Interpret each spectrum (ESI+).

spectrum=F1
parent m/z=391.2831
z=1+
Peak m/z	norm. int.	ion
75.0261	57.7
117.0730	14.7
149.0230	100.0	C8H5O3+
286.2198	27.3
-> Tentative composition C24H39O4+. Retention 700 s.

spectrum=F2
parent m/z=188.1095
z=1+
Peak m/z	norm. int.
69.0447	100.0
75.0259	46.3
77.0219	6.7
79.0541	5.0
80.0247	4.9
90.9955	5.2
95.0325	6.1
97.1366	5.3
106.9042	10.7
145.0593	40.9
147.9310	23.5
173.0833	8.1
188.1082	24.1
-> No formula scored well. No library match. Retention 702 s.

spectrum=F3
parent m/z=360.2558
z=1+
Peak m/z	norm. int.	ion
51.0674	4.8
65.0160	4.9
66.0325	4.1	C4H4N+
68.9886	4.2
75.0261	100.0	C3H7S+
94.8839	4.8
95.0852	5.3	C7H11+
102.0967	5.1
105.0333	7.4	C7H5O+
107.0519	6.8	C4H11OS+
115.0575	8.1	C6H11S+
117.0728	5.9	C6H13S+
121.0663	5.3
131.0516	7.0	C6H11OS+
143.8880	5.8
163.0751	23.6	C10H11O2+
182.1901	9.7	C12H24N+
183.1757	5.2	C12H23O+
198.8445	5.5
256.2081	12.5
286.2202	6.5	C16H32NOS+
304.2303	9.5	C16H34NO2S+
-> Tentative composition C19H38NO3S+. This scan alone may not settle the call. Retention 703 s.

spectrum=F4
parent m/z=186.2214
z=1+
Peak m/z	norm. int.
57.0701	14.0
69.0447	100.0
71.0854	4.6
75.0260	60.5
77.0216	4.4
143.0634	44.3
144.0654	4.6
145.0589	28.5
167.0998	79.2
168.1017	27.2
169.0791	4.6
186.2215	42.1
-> Small ions: 57.0701 C4H9+. No formula scored well. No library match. Retention 703 s.

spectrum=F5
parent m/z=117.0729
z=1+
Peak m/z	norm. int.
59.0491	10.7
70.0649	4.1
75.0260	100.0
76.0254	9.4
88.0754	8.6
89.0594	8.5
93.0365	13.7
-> Losses from the precursor: C3H6 to 75.0260. No formula scored well. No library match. Retention 704 s.

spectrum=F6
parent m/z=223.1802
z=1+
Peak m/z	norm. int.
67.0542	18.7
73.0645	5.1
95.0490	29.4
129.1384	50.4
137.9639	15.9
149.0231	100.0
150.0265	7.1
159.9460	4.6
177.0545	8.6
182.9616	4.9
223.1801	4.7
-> Composition C13H23N2O+; not identified further. This scan alone may not settle the call. Some main peaks are unassigned, so the spectrum may be mixed. Retention 704 s.

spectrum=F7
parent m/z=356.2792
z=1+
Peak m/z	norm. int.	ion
75.0257	4.3
118.0774	18.8
159.1168	6.4	C12H15+
161.0957	98.0	C11H13O+
176.1196	32.1
177.0907	40.9	C11H13O2+
249.1847	100.0
250.1881	6.6
328.1065	4.3
-> Tentative composition C20H38NO4+. Retention 705 s.

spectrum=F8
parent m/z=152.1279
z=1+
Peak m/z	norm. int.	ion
69.0334	8.8	C4H5O+
73.0646	100.0	C4H9O+
78.9988	24.0
79.9963	8.8
88.0041	22.6
89.0595	56.2	C4H9O2+
115.9638	38.3
117.0910	15.8	C6H13O2+
117.9595	10.2
125.0595	8.7
133.9746	8.1
135.1011	41.9	C6H15O3+
-> Tentatively 2-(2-Ethoxyethoxy)ethanol, CCOCCOCCO (C6H14O3, [M+NH4]+). Class: Organooxygen compounds. Retention 705 s.
Possible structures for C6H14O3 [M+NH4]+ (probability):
- 2-(2-Ethoxyethoxy)ethanol, CCOCCOCCO: 57%
- none of these: 43%

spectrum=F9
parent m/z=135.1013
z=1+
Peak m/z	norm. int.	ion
73.0647	100.0	C4H9O+ (*CCOCC)
89.0597	23.5	C4H9O2+
-> [M+H]+ of C6H14O3, probably 2-(2-Ethoxyethoxy)ethanol, CCOCCOCCO. Class: Organooxygen compounds. Retention 705 s.
Possible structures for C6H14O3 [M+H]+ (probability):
- 2-(2-Ethoxyethoxy)ethanol, CCOCCOCCO: 80%
- none of these: 20%

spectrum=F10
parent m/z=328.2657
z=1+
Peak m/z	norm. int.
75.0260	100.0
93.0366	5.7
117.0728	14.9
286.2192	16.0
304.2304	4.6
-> Losses from the precursor: C3H6 to 286.2192. Formula candidates: C19H38NOS+ (76% of fragment height). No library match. Retention 707 s.

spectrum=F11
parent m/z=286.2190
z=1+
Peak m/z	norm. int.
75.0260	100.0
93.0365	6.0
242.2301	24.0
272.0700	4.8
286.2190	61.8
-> Formula candidates: C16H32NOS+ (72% of fragment height). The first would be C16H31NOS as [M+H]+. Under C16H32NOS+: main product ions: 93.0365 C3H9OS+, 75.0260 C3H7S+. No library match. Retention 708 s.

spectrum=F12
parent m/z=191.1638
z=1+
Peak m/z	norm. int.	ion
57.0700	24.6	C4H9+
59.0493	99.7	C3H7O+
70.0234	4.7
94.0093	4.9
101.0593	7.1	C5H9O2+
103.9557	5.0
105.9534	9.1
108.9041	8.2
110.0084	5.4
117.0362	7.8
149.0233	100.0
149.9299	4.4
150.0262	18.4
-> Ion C10H23O3+, likely [M+H]+ of C10H22O3; structure open. Class: Organooxygen compounds. Retention 708 s.
Possible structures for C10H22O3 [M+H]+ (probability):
- 1-(1-butoxypropan-2-yloxy)propan-2-ol, CCCCOCC(C)OCC(C)O: 17%
- 3-(3-butoxypropoxy)propan-1-ol, CCCCOCCCOCCCO (in silico): 3%
- none of these: 80%

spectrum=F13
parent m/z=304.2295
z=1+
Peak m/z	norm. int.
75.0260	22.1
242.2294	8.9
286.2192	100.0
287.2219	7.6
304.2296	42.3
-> Losses from the precursor: H2O to 286.2192. Formula candidates: C19H30NO2+ (54% of fragment height); C16H34NO2S+ (74% of fragment height). The first would be C19H29NO2 as [M+H]+. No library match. Retention 709 s.

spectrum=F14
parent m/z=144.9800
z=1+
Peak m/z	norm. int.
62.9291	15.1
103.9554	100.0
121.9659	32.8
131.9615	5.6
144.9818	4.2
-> Reads as inorganic or metal-containing ion. Retention 711 s.

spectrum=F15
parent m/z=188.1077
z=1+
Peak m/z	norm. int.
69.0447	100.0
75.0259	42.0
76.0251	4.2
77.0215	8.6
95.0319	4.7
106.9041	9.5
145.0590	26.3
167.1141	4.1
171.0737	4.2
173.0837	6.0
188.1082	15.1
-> No formula scored well. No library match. Retention 713 s.

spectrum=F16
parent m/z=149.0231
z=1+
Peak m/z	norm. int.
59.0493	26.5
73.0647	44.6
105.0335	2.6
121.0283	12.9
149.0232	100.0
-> Composition C8H5O3+; not identified further. Retention 714 s.

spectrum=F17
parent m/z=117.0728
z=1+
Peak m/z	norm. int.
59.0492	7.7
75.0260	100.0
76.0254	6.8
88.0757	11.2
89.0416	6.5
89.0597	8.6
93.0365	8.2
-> Losses from the precursor: C3H6 to 75.0260. No formula scored well. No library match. Retention 714 s.

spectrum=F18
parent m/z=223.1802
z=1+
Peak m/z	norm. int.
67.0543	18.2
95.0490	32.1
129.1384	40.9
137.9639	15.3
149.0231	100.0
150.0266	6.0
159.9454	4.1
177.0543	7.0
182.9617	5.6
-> Composition C13H23N2O+; not identified further. This scan alone may not settle the call. Some main peaks are unassigned, so the spectrum may be mixed. Retention 715 s.

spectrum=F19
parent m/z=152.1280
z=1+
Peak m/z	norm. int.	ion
69.0333	9.4	C4H5O+
73.0647	100.0	C4H9O+
78.9988	23.8
79.9967	5.2
88.0041	21.2
89.0595	60.0	C4H9O2+
91.0084	4.7
100.0138	10.7
115.9639	46.4
117.0907	18.4	C6H13O2+
117.9593	12.2
133.9747	4.8
135.1013	39.2	C6H15O3+
138.9801	4.7
-> Tentatively 2-(2-Ethoxyethoxy)ethanol, CCOCCOCCO (C6H14O3, [M+NH4]+). Class: Organooxygen compounds. Retention 715 s.
Possible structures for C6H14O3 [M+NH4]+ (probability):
- 2-(2-Ethoxyethoxy)ethanol, CCOCCOCCO: 58%
- none of these: 42%

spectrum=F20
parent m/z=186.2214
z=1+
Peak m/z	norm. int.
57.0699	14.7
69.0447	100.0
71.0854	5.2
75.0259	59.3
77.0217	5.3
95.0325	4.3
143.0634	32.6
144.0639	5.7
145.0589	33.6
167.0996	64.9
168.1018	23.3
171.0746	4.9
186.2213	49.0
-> Small ions: 71.0854 C5H11+, 57.0699 C4H9+. No formula scored well. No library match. Retention 715 s.

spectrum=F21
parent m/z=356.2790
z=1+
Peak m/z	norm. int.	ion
118.0776	18.7
159.0806	5.3	C11H11O+
160.1246	5.5
161.0959	100.0	C11H13O+
176.1192	35.0
177.0906	47.0	C11H13O2+
249.1842	93.5
250.1895	12.1
265.9919	4.5
-> Tentatively 1,4-bis(2-tert-butylperoxypropan-2-yl)benzene, CC(C)(C)OOC(C)(C)c1ccc(C(C)(C)OOC(C)(C)C)cc1 (C20H34O4, [M+NH4]+). Retention 715 s.
Possible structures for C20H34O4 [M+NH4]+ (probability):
- 1,4-bis(2-tert-butylperoxypropan-2-yl)benzene, CC(C)(C)OOC(C)(C)c1ccc(C(C)(C)OOC(C)(C)C)cc1: 57%
- none of these: 43%

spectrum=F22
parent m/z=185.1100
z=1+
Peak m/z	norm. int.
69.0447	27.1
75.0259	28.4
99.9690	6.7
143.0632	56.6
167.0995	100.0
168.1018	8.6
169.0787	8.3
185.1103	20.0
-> Losses from the precursor: H2O to 167.0995, C3H6 to 143.0632. Small ions: 69.0447 C3H5N2+. No formula scored well. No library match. Retention 717 s.

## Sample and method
Organisms in the study include: Bacteria, Fungi
Mass spectrometer: Q Exactive Plus
Sample metadata: method: reverse phase LC-MS/MS, Q Exactive Plus; material: surface swab extract (ethanol) of wetted wood coupon; extract: ethanol swab extract
Study: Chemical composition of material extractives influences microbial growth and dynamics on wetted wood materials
Tags: metabolomics, built environment, wood
